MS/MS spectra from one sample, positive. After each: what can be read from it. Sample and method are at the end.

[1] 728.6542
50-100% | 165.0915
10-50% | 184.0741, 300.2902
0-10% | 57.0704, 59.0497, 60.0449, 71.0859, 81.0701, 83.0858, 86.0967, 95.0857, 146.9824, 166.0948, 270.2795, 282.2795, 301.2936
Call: Ranked ion formulas (unconfirmed): C47H86NO4+ (83% of fragment height). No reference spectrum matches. RT 6.2 min.

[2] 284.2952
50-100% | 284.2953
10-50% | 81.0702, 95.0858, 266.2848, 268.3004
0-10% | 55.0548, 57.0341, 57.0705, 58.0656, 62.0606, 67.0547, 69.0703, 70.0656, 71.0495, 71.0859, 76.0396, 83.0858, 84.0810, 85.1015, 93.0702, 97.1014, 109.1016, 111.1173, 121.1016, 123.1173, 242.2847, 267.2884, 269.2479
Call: The ion is C18H38NO+. (p = 0.99). RT 5.3 min.
Peaks: 55.0548 C4H7+; 57.0341 C3H5O+; 57.0705 C4H9+; 58.0656 C3H8N+; 62.0606 C2H8NO+; 67.0547 C5H7+; 69.0703 C5H9+; 70.0656 C4H8N+; 71.0495 C4H7O+; 71.0859 C5H11+; 81.0702 C6H9+; 83.0858 C6H11+; 84.0810 C5H10N+; 85.1015 C6H13+; 93.0702 C7H9+; 95.0858 C7H11+; 97.1014 C7H13+; 109.1016 C8H13+; 111.1173 C8H15+; 121.1016 C9H13+; 123.1173 C9H15+; 242.2847 C16H36N+ (C2H2O lost); 266.2848 C18H36N+ (H2O lost); 284.2953 precursor

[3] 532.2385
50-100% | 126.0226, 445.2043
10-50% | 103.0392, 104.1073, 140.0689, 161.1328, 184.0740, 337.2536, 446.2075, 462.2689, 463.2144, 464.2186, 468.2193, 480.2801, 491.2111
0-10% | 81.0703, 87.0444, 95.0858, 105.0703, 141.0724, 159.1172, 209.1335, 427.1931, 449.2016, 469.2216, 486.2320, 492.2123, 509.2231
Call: By mass alone: 161.1328 C12H17+, 159.1172 C12H15+, 105.0703 C8H9+, 104.1073 C5H14NO+, 103.0392 C4H7O3+, 95.0858 C7H11+, 87.0444 C4H7O2+, 81.0703 C6H9+. No formula scored well. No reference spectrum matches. RT 4.7 min.

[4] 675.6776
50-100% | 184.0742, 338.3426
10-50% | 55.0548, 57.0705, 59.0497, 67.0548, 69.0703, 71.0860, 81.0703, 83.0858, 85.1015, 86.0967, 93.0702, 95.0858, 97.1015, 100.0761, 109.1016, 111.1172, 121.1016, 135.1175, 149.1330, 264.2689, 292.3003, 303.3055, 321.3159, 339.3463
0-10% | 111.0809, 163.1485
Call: Possibly a dimer of the ion at 338.3426. By mass alone: 163.1485 C12H19+, 149.1330 C11H17+, 135.1175 C10H15+, 121.1016 C9H13+, 111.1172 C8H15+, 111.0809 C7H11O+, 109.1016 C8H13+, 100.0761 C5H10NO+, 97.1015 C7H13+, 95.0858 C7H11+, 93.0702 C7H9+, 86.0967 C5H12N+, 85.1015 C6H13+, 83.0858 C6H11+, 81.0703 C6H9+, 71.0860 C5H11+, 69.0703 C5H9+, 67.0548 C5H7+, 59.0497 C3H7O+, 57.0705 C4H9+, 55.0548 C4H7+. No formula scored well. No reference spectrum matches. RT 6.1 min.

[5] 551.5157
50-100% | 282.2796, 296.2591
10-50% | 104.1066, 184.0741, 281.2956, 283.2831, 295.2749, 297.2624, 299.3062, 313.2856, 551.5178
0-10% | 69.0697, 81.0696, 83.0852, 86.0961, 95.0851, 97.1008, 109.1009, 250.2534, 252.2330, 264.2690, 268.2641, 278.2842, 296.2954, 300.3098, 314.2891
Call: Ion formula probably C34H67N2O3+. (p = 0.59). RT 6.3 min.
Peaks: 104.1066 C5H14NO+; 250.2534 C17H32N+; 264.2690 C18H34N+; 268.2641 C17H34NO+; 278.2842 C19H36N+; 281.2956 C18H37N2+; 282.2796 C18H36NO+; 295.2749 C18H35N2O+; 296.2591 C18H34NO2+; 296.2954 C19H38NO+; 299.3062 C18H39N2O+; 313.2856 C18H37N2O2+; 551.5178 precursor

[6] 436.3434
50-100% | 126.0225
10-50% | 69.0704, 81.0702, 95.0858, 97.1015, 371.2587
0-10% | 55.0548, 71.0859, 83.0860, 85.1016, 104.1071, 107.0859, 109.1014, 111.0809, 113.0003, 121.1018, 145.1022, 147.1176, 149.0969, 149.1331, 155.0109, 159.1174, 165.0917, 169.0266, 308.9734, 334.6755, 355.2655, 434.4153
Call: Ion formula probably C26H46NO4+. Much of the strong signal is not assigned to this ion. RT 4.8 min.

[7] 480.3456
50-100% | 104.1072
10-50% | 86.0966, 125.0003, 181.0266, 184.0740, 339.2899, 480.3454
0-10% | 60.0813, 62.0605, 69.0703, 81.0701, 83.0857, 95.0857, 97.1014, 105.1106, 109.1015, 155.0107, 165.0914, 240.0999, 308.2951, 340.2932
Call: Ion C24H51NO6P+, likely [M+H]+ of C24H50NO6P; structure open. Likely class: Glycerophospholipids. (p = 0.94). RT 5.2 min.
Peaks: 60.0813 C3H10N+; 62.0605 C2H8NO+; 86.0966 C5H12N+; 104.1072 C5H14NO+; 125.0003 C2H6O4P+; 165.0914 C10H13O2+; 181.0266 C5H10O5P+; 184.0740 C5H15NO4P+; 240.0999 C8H19NO5P+; 339.2899 C21H39O3+; 480.3454 precursor

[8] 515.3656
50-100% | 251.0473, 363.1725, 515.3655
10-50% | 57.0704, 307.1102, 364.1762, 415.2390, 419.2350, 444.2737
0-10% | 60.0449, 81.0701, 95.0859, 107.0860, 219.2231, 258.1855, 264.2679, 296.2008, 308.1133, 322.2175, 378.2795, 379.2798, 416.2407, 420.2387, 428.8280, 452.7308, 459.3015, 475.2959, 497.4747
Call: By mass alone: 81.0701 C6H9+, 60.0449 C2H6NO+, 57.0704 C4H9+. No formula scored well. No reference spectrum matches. RT 6.3 min.

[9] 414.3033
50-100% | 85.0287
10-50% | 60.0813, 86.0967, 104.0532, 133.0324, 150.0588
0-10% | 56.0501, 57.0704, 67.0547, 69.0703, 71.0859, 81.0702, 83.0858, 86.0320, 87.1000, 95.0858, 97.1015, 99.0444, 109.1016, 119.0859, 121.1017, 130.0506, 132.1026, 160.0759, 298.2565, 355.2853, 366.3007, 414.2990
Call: Tentatively the lipid FA 18:1 amide of methionine (C23H43NO3S, [M+H]+). (p = 0.58). RT 5.7 min.
Peaks: 56.0501 C3H6N+; 57.0704 C4H9+; 60.0813 C3H10N+; 69.0703 C5H9+; 81.0702 C6H9+; 83.0858 C6H11+; 85.0287 C4H5O2+; 86.0967 C5H12N+; 95.0858 C7H11+; 104.0532 C4H10NS+; 109.1016 C8H13+; 119.0859 C9H11+; 130.0506 C5H8NO3+; 132.1026 C6H14NO2+; 133.0324 C5H9O2S+; 150.0588 C5H12NO2S+; 298.2565 C18H36NS+; 366.3007 C22H40NO3+ (CH4S lost)

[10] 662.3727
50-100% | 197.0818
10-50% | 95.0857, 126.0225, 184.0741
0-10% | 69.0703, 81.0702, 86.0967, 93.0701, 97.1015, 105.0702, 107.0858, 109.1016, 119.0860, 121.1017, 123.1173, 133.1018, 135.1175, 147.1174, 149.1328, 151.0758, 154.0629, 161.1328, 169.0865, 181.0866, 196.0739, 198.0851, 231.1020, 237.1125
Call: Ion formula probably C36H56NO8S+. (p = 0.71). RT 5.6 min.
Possible structures for C36H55NO8S [M+H]+ (probability): COc1c(O)c(C)c(CC=C(C)CCC=C(C)CCC=C(C)CCC=C(C)CCC=C(C)C(=O)NCCS(=O)(=O)O)c(O)c1OC (in silico), p=0.11; not listed, p=0.89
Peaks: 81.0702 C6H9+; 95.0857 C7H11+; 107.0858 C8H11+; 109.1016 C8H13+; 121.1017 C9H13+; 123.1173 C9H15+; 126.0225 C2H8NO3S+; 135.1175 C10H15+; 147.1174 C11H15+; 151.0758 C9H11O2+; 169.0865 C9H13O3+; 184.0741 C9H12O4+•; 197.0818 C10H13O4+; 237.1125 C13H17O4+

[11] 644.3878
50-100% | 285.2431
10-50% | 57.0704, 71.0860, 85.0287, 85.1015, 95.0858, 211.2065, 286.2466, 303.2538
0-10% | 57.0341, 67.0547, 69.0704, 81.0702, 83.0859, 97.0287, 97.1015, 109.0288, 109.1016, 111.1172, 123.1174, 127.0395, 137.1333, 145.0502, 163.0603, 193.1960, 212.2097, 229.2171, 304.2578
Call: Ion formula probably C29H58NO14+. RT 4.9 min.
Peaks: 57.0704 C4H9+; 67.0547 C5H7+; 69.0704 C5H9+; 71.0860 C5H11+; 81.0702 C6H9+; 85.0287 C4H5O2+; 85.1015 C6H13+; 95.0858 C7H11+; 97.0287 C5H5O2+; 97.1015 C7H13+; 109.1016 C8H13+; 111.1172 C8H15+; 123.1174 C9H15+; 127.0395 C6H7O3+; 145.0502 C6H9O4+; 211.2065 C14H27O+; 285.2431 C17H33O3+; 303.2538 C17H35O4+

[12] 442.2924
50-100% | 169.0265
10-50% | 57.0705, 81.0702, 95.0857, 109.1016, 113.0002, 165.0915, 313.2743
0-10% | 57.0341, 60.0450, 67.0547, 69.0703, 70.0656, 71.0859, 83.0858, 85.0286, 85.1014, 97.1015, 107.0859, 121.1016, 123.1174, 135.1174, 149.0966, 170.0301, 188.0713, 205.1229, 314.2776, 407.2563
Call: Tentatively CCCCCCCCCCCCCCCC(=O)OCC(O)COP(=O)(O)OC or a related isomer (C20H41O7P, [M+NH4]+). (p = 0.69). RT 5.5 min.
Possible structures for C20H41O7P [M+NH4]+ (probability): CCCCCCCCCCCCCCCC(=O)OCC(O)COP(=O)(O)OC, p=0.69; not listed, p=0.31
Peaks: 57.0705 C4H9+; 69.0703 C5H9+; 71.0859 C5H11+; 81.0702 C6H9+; 83.0858 C6H11+; 85.0286 C4H5O2+; 85.1014 C6H13+; 95.0857 C7H11+; 109.1016 C8H13+; 113.0002 CH6O4P+; 123.1174 C9H15+; 165.0915 C10H13O2+; 169.0265 C4H10O5P+; 313.2743 C19H37O3+; 407.2563 C20H40O6P+ (H2O + NH3 lost)

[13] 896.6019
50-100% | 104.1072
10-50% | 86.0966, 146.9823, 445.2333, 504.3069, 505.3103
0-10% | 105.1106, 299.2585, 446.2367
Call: By mass alone: 104.1072 C5H14NO+, 86.0966 C5H12N+. No formula scored well. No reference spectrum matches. RT 5.0 min.

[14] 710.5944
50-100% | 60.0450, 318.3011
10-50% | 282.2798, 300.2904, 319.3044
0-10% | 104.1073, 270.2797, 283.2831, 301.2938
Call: Ranked ion formulas (unconfirmed): C42H80NO7+ (82% of fragment height). Top candidate: [M+H]+ of C42H79NO7. Under C42H80NO7+: fragments: 318.3011 C18H40NO3+, 300.2904 C18H38NO2+, 282.2798 C18H36NO+, 60.0450 C2H6NO+. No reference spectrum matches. RT 4.9 min.

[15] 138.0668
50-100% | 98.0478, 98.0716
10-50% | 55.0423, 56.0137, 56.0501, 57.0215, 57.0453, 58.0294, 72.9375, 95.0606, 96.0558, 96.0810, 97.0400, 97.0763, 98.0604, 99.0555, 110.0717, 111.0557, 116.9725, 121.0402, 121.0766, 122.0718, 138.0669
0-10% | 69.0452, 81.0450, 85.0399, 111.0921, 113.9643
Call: Ion formula probably C6H8N3O+. The call may need more than this one scan. (p = 0.78). RT 5.9 min.
Peaks: 56.0137 C2H2NO+ (C4H6N2 lost); 56.0501 C3H6N+ (C3H2N2O lost); 57.0453 C2H5N2+ (C4H3NO lost); 58.0294 C2H4NO+ (C4H4N2 lost); 69.0452 C3H5N2+ (C3H3NO lost); 81.0450 C4H5N2+ (C2H3NO lost); 85.0399 C3H5N2O+ (C3H3N lost); 95.0606 C5H7N2+ (HNCO lost); 96.0558 C4H6N3+ (C2H2O lost); 97.0400 C4H5N2O+ (C2H3N lost); 98.0604 C5H8NO+ (CN2 lost); 99.0555 C4H7N2O+ (C2HN lost); 110.0717 C5H8N3+ (CO lost); 111.0557 C5H7N2O+ (HCN lost); 121.0402 C6H5N2O+ (NH3 lost); 138.0669 precursor

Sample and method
Sample origin: Mus musculus
Acquired on: Q-Exactive
Study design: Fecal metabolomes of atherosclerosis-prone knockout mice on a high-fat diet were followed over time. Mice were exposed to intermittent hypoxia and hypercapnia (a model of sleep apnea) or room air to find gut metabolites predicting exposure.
Material: feces
Study: assorted dataset
Tags: hypoxia atherosclerosis sleep apnea
Accession: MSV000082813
